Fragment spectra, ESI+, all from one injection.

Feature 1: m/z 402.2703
strong (>30%): 89.060 [C4H9O2+] 103.075 [C5H11O2+ (*CCOCCOC)] 133.086 147.102 [C7H15O3+ (*CCOCCOCCOC)]
medium (5-30%): 87.044 [C4H7O2+] 177.112 [C8H17O4+] 385.244 [C17H37O9+]
weak (<5%): 117.055 [C5H9O3+] 221.139 341.218
Which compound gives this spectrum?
[M+NH4]+ of C17H36O9, probably COCCOCCOCCOCCOCCOCCOCCOCCO. Class: Organooxygen compounds. Retention 4.2 min.
Structure candidates for C17H36O9 [M+NH4]+, most likely first: COCCOCCOCCOCCOCCOCCOCCOCCO, p=77% | something else, p=23%

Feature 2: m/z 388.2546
strong (>30%): 87.044 [C4H7O2+]
medium (5-30%): 89.060 [C4H9O2+] 113.060 [C6H9O2+] 131.070 [C6H11O3+] 175.097 [C8H15O4+] 219.123 307.175 [C14H27O7+]
weak (<5%): 95.049 117.091 133.086 201.112
What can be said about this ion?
Tentatively Octaethylene glycol, OCCOCCOCCOCCOCCOCCOCCOCCO (C16H34O9, [M+NH4]+). Class: Organooxygen compounds. Retention 4.3 min.
Structure candidates for C16H34O9 [M+NH4]+, most likely first: Octaethylene glycol, OCCOCCOCCOCCOCCOCCOCCOCCO, p=66% | something else, p=34%

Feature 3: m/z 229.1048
strong (>30%): 229.105 [C9H18NaO5+ (precursor)]
medium (5-30%): 123.081 [C8H11O+] 133.101 145.134 151.076 [C9H11O2+] 151.112 165.091 169.086 [C9H13O3+] 183.102 193.086 211.096
weak (<5%): 81.070 [C6H9+] 93.070 [C7H9+] 95.086 [C7H11+] 99.044 [C5H7O2+] 105.070 [C8H9+] 107.086 [C8H11+] 109.065 [C7H9O+] 119.086 [C9H11+] 128.107 137.060 [C8H9O2+] 137.096 [C9H13O+] 141.091 [C8H13O2+] 147.081 147.117 173.165 193.122 211.132
What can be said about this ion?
C9H18NaO5+; most likely C9H18O5 as [M+Na]+. No structure assigned. Another ion of the same compound would help confirm this. Retention 4.3 min.

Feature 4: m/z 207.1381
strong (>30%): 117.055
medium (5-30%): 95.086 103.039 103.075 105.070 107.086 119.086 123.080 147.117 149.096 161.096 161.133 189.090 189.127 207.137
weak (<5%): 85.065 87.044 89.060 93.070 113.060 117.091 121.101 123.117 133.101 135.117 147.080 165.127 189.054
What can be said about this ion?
Composition C13H19O2+; not identified further. Much of the strong signal is not assigned to this ion. Retention 4.3 min.

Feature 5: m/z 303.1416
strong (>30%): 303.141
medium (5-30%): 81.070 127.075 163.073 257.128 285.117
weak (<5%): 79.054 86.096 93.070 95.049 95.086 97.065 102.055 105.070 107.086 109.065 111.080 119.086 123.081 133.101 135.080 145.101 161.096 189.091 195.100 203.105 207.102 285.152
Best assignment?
By mass alone: 145.101 C11H13+, 135.080 C9H11O+, 127.075 C7H11O2+, 123.081 C8H11O+, 119.086 C9H11+, 111.080 C7H11O+, 109.065 C7H9O+, 107.086 C8H11+, 105.070 C8H9+, 102.055 C4H8NO2+, 97.065 C6H9O+, 95.086 C7H11+, 95.049 C6H7O+, 93.070 C7H9+, 86.096 C5H12N+, 81.070 C6H9+, 79.054 C6H7+. Retention 4.3 min.

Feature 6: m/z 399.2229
strong (>30%): 89.060 [C4H9O2+] 117.055 [C5H9O3+]
medium (5-30%): 103.039 [C4H7O3+] 133.086 161.081 [C7H13O4+]
weak (<5%): 87.044 103.075 [C5H11O2+] 177.112
Annotation?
Tentatively COC(=O)COCCOCCOCCOCCOCCOCCOCCO (C17H34O10, [M+H]+). Class: Carboxylic acids and derivatives. Retention 4.3 min.
Structure candidates for C17H34O10 [M+H]+, most likely first: COC(=O)COCCOCCOCCOCCOCCOCCOCCO, p=60% | O=C(O)CCOCCOCCOCCOCCOCCOCCOCCO, p=5% | something else, p=35%

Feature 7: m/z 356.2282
strong (>30%): 87.044 [C4H7O2+]
medium (5-30%): 89.060 [C4H9O2+] 113.060 [C6H9O2+] 117.055 [C5H9O3+] 131.070 [C6H11O3+] 175.097 [C8H15O4+] 219.123 356.229 [C15H34NO8+ (precursor)]
weak (<5%): 95.049 103.039 117.091 133.086 201.112 307.176 324.202 [C14H30NO7+]
Which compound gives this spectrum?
C15H34NO8+; most likely C15H30O8 as [M+NH4]+. No structure assigned. Retention 4.3 min.

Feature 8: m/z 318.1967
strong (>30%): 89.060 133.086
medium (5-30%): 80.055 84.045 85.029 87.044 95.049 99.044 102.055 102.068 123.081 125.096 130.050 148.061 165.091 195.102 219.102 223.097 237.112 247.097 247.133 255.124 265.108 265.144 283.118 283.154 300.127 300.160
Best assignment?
By mass alone: 102.055 C4H8NO2+, 99.044 C5H7O2+, 95.049 C6H7O+, 89.060 C4H9O2+, 87.044 C4H7O2+, 85.029 C4H5O2+, 84.045 C4H6NO+. Retention 4.4 min.

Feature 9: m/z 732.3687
strong (>30%): 89.060 [C4H9O2+] 133.086
medium (5-30%): 87.044 [C4H7O2+] 131.070 [C6H11O3+] 177.112 [C8H17O4+] 635.386 [C28H59O15+] 652.413
weak (<5%): 107.070 117.091 175.097 221.139 283.177
Which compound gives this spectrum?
Tentatively O=S(=O)(O)OCCOCCOCCOCCOCCOCCOCCOCCOCCOCCOCCOCCOCCOCCO (C28H58O18S, [M+NH4]+). Retention 4.4 min.
Structure candidates for C28H58O18S [M+NH4]+, most likely first: O=S(=O)(O)OCCOCCOCCOCCOCCOCCOCCOCCOCCOCCOCCOCCOCCOCCO, p=68% | something else, p=32%

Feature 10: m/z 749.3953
strong (>30%): 89.060 [C4H9O2+] 133.086 635.385 652.412
medium (5-30%): 87.044 [C4H7O2+] 177.112 [C8H17O4+]
weak (<5%): 131.070 [C6H11O3+] 175.097 221.139 283.175
Which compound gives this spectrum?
Ion formula probably C28H65N2O18S+. Another ion of the same compound would help confirm this. Retention 4.4 min.

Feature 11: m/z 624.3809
strong (>30%): 87.044 [C4H7O2+] 89.060 [C4H9O2+]
medium (5-30%): 95.049 [C6H7O+] 113.060 [C6H9O2+] 131.070 [C6H11O3+] 133.086 157.086 [C8H13O3+] 177.112 [C8H17O4+] 212.118
weak (<5%): 117.091 [C6H13O2+] 139.075 175.097 [C8H15O4+] 201.112 219.123
Which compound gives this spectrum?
Ion formula probably C26H58NO15+. Another ion of the same compound would help confirm this. Retention 4.4 min.

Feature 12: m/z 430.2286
strong (>30%): 103.039 [C4H7O3+] 117.055 [C5H9O3+ (*CCOCC(=O)OC)]
medium (5-30%): 103.075 [C5H11O2+] 161.081 [C7H13O4+ (*CCOCCOCC(=O)OC)]
weak (<5%): 87.044 [C4H7O2+] 89.060 133.086 147.065 [C6H11O4+] 147.102 235.118
Which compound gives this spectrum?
[M+NH4]+ of C17H32O11, probably COC(=O)COCCOCCOCCOCCOCCOCCOCC(=O)O. Class: Carboxylic acids and derivatives. Retention 4.4 min.
Structure candidates for C17H32O11 [M+NH4]+, most likely first: COC(=O)COCCOCCOCCOCCOCCOCCOCC(=O)O, p=74% | something else, p=26%

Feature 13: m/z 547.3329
strong (>30%): 89.060 [C4H9O2+ (*CCOCCO)] 133.086
medium (5-30%): 87.044 [C4H7O2+] 177.112 [C8H17O4+ (*CCOCCOCCOCCO)]
weak (<5%): 131.070
What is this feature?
[M+H]+ of C24H50O13, probably dodecaethylene glycol, OCCOCCOCCOCCOCCOCCOCCOCCOCCOCCOCCOCCO. Class: Organooxygen compounds. Retention 4.4 min.
Structure candidates for C24H50O13 [M+H]+, most likely first: dodecaethylene glycol, OCCOCCOCCOCCOCCOCCOCCOCCOCCOCCOCCOCCO, p=84% | something else, p=16%

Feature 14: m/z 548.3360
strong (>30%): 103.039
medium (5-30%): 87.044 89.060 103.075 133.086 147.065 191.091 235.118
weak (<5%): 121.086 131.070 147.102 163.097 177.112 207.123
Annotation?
[M+H]+ of C24H50O13, probably dodecaethylene glycol, OCCOCCOCCOCCOCCOCCOCCOCCOCCOCCOCCOCCO. Class: Organooxygen compounds. The selected precursor is its M+1 isotope peak. Retention 4.4 min.

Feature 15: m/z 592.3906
strong (>30%): 89.060 [C4H9O2+] 133.086
medium (5-30%): 87.044 [C4H7O2+] 103.039 [C4H7O3+] 131.070 [C6H11O3+] 177.112 [C8H17O4+] 547.334 [C24H51O13+] 592.391 [C26H58NO13+ (precursor)]
weak (<5%): 107.070 117.091 175.097 221.139 283.174
Best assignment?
C26H58NO13+; most likely C26H54O13 as [M+NH4]+. No structure assigned. Class: Organooxygen compounds. Retention 4.4 min.
Structure candidates for C26H54O13 [M+NH4]+, most likely first: CCOCCOCCOCCOCCOCCOCCOCCOCCOCCOCCOCCOCCO, p=43% | OCCOCCOCCOCCOCCOCCCCOCCOCCOCCOCCOCCOCCO, p=5% | something else, p=52%

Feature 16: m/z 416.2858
strong (>30%): 89.060 [C4H9O2+] 133.086
medium (5-30%): 87.044 [C4H7O2+] 103.075 [C5H11O2+] 147.102 [C7H15O3+] 177.112 [C8H17O4+] 191.128 [C9H19O4+] 283.175 [C12H27O7+] 399.259 [C18H39O9+]
weak (<5%): 101.060 107.070 117.055 131.070 195.123 341.217
What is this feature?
C18H42NO9+; most likely C18H38O9 as [M+NH4]+. No structure assigned. Class: Organooxygen compounds. Retention 4.5 min.
Structure candidates for C18H38O9 [M+NH4]+, most likely first: 3,6,9,12,15,18,21,24-octaoxahexacosan-1-ol, CCOCCOCCOCCOCCOCCOCCOCCOCCO, p=41% | something else, p=59%

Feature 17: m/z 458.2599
strong (>30%): 103.039 [C4H7O3+] 117.055 [C5H9O3+]
medium (5-30%): 87.044 [C4H7O2+] 89.060 [C4H9O2+] 103.075 [C5H11O2+] 113.060 [C6H9O2+] 133.086 147.065 [C6H11O4+] 161.081 [C7H13O4+] 458.263 [C19H40NO11+ (precursor)]
weak (<5%): 90.063 101.060 107.049 115.075 131.070 134.089 147.102 177.113 191.092 205.107 235.118 249.134 413.201
Identity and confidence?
Tentatively COC(=O)CCOCCOCCOCCOCCOCCOCCOCC(=O)OC or a related isomer (C19H36O11, [M+NH4]+). Class: Carboxylic acids and derivatives. Retention 4.5 min.
Structure candidates, most likely first: COC(=O)CCOCCOCCOCCOCCOCCOCCOCC(=O)OC as [M+NH4]+, p=34% | NOCCOCCOCCOCCOCCOCCOCCOCCOCCC(=O)O as [M+H]+, p=16% | COC(=O)CCOCCOCCOCCOCCOCCOCCOCCC(=O)O as [M+NH4]+, p=3% | something else, p=47%

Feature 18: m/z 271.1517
strong (>30%): 165.089 [C8H14NaO2+] 271.152 [C12H24NaO5+ (precursor)]
medium (5-30%): 125.096 [C8H13O+] 195.100 [C9H16NaO3+]
weak (<5%): 85.065 [C5H9O+] 93.070 [C7H9+] 95.086 [C7H11+] 97.065 [C6H9O+] 99.044 [C5H7O2+] 105.070 [C8H9+] 107.086 [C8H11+] 111.081 [C7H11O+] 116.071 119.086 [C9H11+] 123.080 [C8H11O+] 133.101 135.117 [C10H15+] 161.096 [C11H13O+] 175.112 [C12H15O+] 179.107 [C11H15O2+] 193.086 193.122 [C12H17O2+] 196.095 207.102 217.122 235.098 235.133 235.169
What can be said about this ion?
C12H24NaO5+; most likely C12H24O5 as [M+Na]+. No structure assigned. Another ion of the same compound would help confirm this. Retention 4.5 min.

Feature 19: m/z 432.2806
strong (>30%): 87.044 [C4H7O2+]
medium (5-30%): 89.060 [C4H9O2+ (*CCOCCO)] 113.060 [C6H9O2+] 131.070 [C6H11O3+] 133.086 175.096 [C8H15O4+]
weak (<5%): 95.049 [C6H7O+] 117.091 157.086 177.112 219.123 351.201 [C16H31O8+]
Best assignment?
[M+NH4]+ of C18H38O10, probably Nonaethylene glycol, OCCOCCOCCOCCOCCOCCOCCOCCOCCO. Class: Organooxygen compounds. Retention 4.5 min.
Structure candidates for C18H38O10 [M+NH4]+, most likely first: Nonaethylene glycol, OCCOCCOCCOCCOCCOCCOCCOCCOCCO, p=79% | something else, p=21%

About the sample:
Source given for the study: environmental samples
Acquired on: Q Exactive
Study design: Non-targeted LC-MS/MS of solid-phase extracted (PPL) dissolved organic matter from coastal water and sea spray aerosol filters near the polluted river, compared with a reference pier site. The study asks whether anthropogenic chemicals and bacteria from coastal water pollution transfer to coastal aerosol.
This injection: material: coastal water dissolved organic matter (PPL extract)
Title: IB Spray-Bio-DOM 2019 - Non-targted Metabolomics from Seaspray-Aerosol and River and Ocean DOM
